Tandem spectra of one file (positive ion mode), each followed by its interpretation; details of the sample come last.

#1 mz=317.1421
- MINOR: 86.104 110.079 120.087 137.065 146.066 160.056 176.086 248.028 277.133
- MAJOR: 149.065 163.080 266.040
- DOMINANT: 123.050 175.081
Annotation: Tentative composition C18H21O5+. This scan alone may not settle the call. Some main peaks are unassigned, so the spectrum may be mixed. RT 188 s.

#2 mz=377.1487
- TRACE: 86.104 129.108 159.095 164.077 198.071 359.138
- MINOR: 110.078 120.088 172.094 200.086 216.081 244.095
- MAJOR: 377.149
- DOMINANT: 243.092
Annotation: [M+H]+ of C17H20N4O6; best candidate, uncertain: Riboflavin, Cc1cc2nc3c(=O)[nH]c(=O)nc-3n(CC(O)C(O)C(O)CO)c2cc1C. This scan alone may not settle the call. RT 189 s.
Peak formulas, by exact mass: m/z 216.081 C16H10N+; m/z 359.138 C17H19N4O5+; m/z 377.149 precursor
Possible structures for C17H20N4O6 [M+H]+ (probability): Riboflavin, Cc1cc2nc3c(=O)[nH]c(=O)nc-3n(CC(O)C(O)C(O)CO)c2cc1C: 52%; Cc1ccc2c(nc3c(=O)[nH]c(=O)nc-3n2CC(O)C(O)C(O)CO)c1C: 8%; not listed: 40%

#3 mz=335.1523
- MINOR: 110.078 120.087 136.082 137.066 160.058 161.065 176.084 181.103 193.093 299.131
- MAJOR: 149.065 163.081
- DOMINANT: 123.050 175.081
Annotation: C18H23O6+; most likely C18H22O6 as [M+H]+. No structure assigned. Some main peaks are unassigned, so the spectrum may be mixed. RT 190 s.

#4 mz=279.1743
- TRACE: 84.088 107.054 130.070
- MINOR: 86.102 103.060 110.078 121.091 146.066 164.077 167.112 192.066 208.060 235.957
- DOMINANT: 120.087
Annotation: Tentative composition C15H23N2O3+. This scan alone may not settle the call. Some main peaks are unassigned, so the spectrum may be mixed. RT 192 s.

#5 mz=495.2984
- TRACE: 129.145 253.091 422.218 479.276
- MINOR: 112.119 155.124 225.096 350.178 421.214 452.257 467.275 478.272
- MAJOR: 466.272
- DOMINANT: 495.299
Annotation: C28H39N4O4+; most likely C28H38N4O4 as [M+H]+. No structure assigned. RT 192 s.
Peak formulas, by exact mass: m/z 350.178 C22H24NO3+; m/z 421.214 C25H29N2O4+; m/z 452.257 C26H34N3O4+; m/z 466.272 C27H36N3O4+; m/z 478.272 C28H36N3O4+; m/z 495.299 precursor
Possible structures for C28H38N4O4 [M+H]+ (probability): O=C1CC2NCCCNCCCCN(CCCN1)C(=O)CCc1ccc(O)c(c1)Oc1ccc2cc1 (in silico): 17%; not listed: 83%

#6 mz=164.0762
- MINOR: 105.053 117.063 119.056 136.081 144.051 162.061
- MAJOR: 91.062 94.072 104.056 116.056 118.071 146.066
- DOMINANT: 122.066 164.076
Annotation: Mass differences fit H2O to 146.066, C2H2O to 122.066, CH3NO to 119.056, CH2O2 to 118.071. RT 193 s.

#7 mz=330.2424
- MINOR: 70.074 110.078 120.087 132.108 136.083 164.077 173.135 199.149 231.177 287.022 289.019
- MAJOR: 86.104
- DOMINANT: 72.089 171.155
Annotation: Tentative composition C16H32N3O4+. Some main peaks are unassigned, so the spectrum may be mixed. RT 195 s.

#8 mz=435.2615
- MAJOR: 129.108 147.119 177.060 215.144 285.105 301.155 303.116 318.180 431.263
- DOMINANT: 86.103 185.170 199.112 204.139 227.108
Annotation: Low-mass fragments fit 147.119 C11H15+. RT 196 s.

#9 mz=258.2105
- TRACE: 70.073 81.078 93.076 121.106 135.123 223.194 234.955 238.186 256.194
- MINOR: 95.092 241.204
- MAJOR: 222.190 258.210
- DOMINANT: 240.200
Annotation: Mass differences fit H2O to 240.200, 2 H2O to 222.190. RT 199 s.

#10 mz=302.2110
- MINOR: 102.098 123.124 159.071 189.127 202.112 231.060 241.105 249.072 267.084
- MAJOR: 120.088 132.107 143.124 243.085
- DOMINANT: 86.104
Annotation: Tentative composition C14H28N3O4+. This scan alone may not settle the call. Some main peaks are unassigned, so the spectrum may be mixed. RT 201 s.

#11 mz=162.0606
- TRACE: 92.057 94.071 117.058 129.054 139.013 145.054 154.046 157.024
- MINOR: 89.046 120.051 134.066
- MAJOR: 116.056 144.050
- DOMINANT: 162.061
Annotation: Tentative composition C6H12NO2S+. This scan alone may not settle the call. RT 203 s.

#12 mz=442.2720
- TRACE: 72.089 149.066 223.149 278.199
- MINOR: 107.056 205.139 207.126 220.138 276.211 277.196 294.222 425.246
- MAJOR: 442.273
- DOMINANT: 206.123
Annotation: Tentative composition C25H36N3O4+. This scan alone may not settle the call. Some main peaks are unassigned, so the spectrum may be mixed. RT 203 s.

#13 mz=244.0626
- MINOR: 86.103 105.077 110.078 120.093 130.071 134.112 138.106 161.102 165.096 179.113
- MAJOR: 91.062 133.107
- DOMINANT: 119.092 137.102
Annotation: Tentative composition C8H15NNaO4S+. This ion alone may not settle the call. RT 203 s.

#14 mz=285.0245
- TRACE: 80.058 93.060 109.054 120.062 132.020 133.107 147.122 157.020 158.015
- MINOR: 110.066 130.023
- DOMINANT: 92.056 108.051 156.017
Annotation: Tentative composition C10H10ClN4O2S+. This scan alone may not settle the call. Some main peaks are unassigned, so the spectrum may be mixed. RT 204 s.

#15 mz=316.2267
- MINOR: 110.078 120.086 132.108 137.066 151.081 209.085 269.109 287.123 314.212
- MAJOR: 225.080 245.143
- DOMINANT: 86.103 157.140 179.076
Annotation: Tentative composition C15H30N3O4+. This scan alone may not settle the call. Some main peaks are unassigned, so the spectrum may be mixed. RT 205 s.

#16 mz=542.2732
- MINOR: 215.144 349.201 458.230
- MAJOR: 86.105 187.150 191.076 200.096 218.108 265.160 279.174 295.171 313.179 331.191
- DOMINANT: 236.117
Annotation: C25H40N3O10+; most likely C25H39N3O10 as [M+H]+. No structure assigned. RT 206 s.
Peak formulas, by exact mass: m/z 187.150 C14H19+; m/z 215.144 C15H19O+; m/z 265.160 C19H21O+; m/z 295.171 C20H23O2+; m/z 313.179 C15H25N2O5+; m/z 458.230 C24H32N3O6+
Possible structures for C25H39N3O10 [M+H]+ (probability): CC(C)CC(NC(=O)C(NCC(=O)C(O)C(O)C(O)CO)C(C)O)C(=O)NC(Cc1ccccc1)C(=O)O (in silico): 11%; CCC(C)C(NC(=O)C(NCC(=O)C(O)C(O)C(O)CO)C(C)O)C(=O)NC(Cc1ccccc1)C(=O)O (in silico): 7%; not listed: 82%

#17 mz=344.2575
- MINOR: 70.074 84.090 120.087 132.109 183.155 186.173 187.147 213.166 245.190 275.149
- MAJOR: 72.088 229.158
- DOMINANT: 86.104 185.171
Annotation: Tentative composition C17H34N3O4+. This scan alone may not settle the call. Some main peaks are unassigned, so the spectrum may be mixed. RT 206 s.

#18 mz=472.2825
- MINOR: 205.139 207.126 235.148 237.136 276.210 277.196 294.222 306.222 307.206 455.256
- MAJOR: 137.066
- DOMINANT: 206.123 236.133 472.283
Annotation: Tentative composition C26H38N3O5+. RT 207 s.
Peak formulas, by exact mass: m/z 235.148 C18H19+; m/z 277.196 C21H25+; m/z 455.256 C26H35N2O5+; m/z 472.283 precursor
Possible structures for C26H37N3O5 [M+H]+ (probability): COc1cc(CCC(=O)NCCCN(CCCCN)C(=O)CCc2ccc(O)cc2)ccc1O (in silico): 7%; COc1cc(CCC(=O)NCCCCNCCCNC(=O)CCc2ccc(O)cc2)ccc1O (in silico): 3%; not listed: 90%

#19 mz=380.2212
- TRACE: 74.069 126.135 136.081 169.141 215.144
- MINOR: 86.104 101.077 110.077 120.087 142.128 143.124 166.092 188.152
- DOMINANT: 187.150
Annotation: C19H30N3O5+; most likely C19H29N3O5 as [M+H]+. No structure assigned. RT 208 s.
Peak formulas, by exact mass: m/z 187.150 C14H19+
Possible structures for C19H29N3O5 [M+H]+ (probability): Thr-Leu-Phe, CC(C)CC(NC(=O)C(N)C(C)O)C(=O)NC(Cc1ccccc1)C(=O)O: 12%; Thr-Ile-Phe, CCC(C)C(NC(=O)C(N)C(C)O)C(=O)NC(Cc1ccccc1)C(=O)O: 11%; not listed: 77%

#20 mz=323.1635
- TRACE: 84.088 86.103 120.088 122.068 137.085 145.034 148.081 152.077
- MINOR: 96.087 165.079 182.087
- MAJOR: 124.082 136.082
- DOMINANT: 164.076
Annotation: The ion is C16H23N2O5+. This scan alone may not settle the call. Some main peaks are unassigned, so the spectrum may be mixed. RT 208 s.

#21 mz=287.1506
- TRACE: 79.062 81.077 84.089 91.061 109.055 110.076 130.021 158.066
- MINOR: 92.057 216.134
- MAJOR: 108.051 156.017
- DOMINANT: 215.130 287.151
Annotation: Tentative composition C12H24NaO6+. This scan alone may not settle the call. RT 212 s.

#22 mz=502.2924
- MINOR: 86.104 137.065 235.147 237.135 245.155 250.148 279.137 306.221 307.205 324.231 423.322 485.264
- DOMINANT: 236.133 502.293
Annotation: C27H40N3O6+; most likely C27H39N3O6 as [M+H]+. No structure assigned. This scan alone may not settle the call. RT 212 s.
Peak formulas, by exact mass: m/z 245.155 C16H21O2+; m/z 279.137 C14H19N2O4+; m/z 485.264 C27H37N2O6+; m/z 502.293 precursor
Possible structures for C27H39N3O6 [M+H]+ (probability): COc1cc(CCC(=O)NCCCCNCCCNC(=O)CCc2ccc(O)c(OC)c2)ccc1O (in silico): 13%; COc1ccc(CCC(=O)NCCCCNCCCNC(=O)CCc2ccc(OC)c(O)c2)cc1O (in silico): 3%; not listed: 84%

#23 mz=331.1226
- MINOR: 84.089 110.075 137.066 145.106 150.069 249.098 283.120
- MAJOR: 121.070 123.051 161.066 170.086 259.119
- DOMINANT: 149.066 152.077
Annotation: Mass differences fit CH4S to 283.120. RT 213 s.

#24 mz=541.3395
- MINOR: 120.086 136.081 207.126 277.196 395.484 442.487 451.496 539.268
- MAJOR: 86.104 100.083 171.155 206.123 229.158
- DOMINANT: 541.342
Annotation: Tentative composition C30H45N4O5+. This scan alone may not settle the call. RT 213 s.

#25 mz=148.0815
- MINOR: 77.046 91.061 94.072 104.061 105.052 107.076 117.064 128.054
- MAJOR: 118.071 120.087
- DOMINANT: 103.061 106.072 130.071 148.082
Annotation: Mass differences fit H2O to 130.071, CO to 120.087, CH2O to 118.071, C2H2O to 106.072. RT 214 s.

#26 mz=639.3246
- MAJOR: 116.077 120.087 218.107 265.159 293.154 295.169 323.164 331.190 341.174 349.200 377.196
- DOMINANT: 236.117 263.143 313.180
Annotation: Tentative composition C30H47N4O11+. RT 217 s.
Peak formulas, by exact mass: m/z 263.143 C19H19O+
Possible structures for C30H46N4O11 [M+H]+ (probability): CC(C)CC(NC(=O)C(NCC(=O)C(O)C(O)C(O)CO)C(C)O)C(=O)NC(Cc1ccccc1)C(=O)N1CCCC1C(=O)O (in silico): 14%; not listed: 86%

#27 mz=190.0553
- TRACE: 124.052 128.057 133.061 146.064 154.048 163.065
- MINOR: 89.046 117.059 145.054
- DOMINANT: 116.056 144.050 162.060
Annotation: Tentative composition C7H12NO3S+. This scan alone may not settle the call. RT 219 s.

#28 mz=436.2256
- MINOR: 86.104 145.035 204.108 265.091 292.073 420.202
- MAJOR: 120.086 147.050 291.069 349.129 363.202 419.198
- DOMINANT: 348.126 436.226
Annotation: Tentative composition C25H30N3O4+. This scan alone may not settle the call. RT 219 s.

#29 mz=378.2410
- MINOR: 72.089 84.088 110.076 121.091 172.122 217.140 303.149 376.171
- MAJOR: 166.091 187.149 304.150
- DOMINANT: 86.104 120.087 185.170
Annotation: Tentative composition C20H32N3O4+. Some main peaks are unassigned, so the spectrum may be mixed. RT 219 s.

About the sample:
Sample origin: Mus musculus
Mass spectrometer: impact
Method: LC-MS C18 positive ESI, maXis Impact
Health: Chagas disease (infected)
Extract: 50% methanol
Treatment: Trypanosoma cruzi infection (CL+Luc)
Material: feces
Time: day 35 post-infection
Infection phase: post
Latitude and longitude as deposited: 32.84 N, 117.26 W
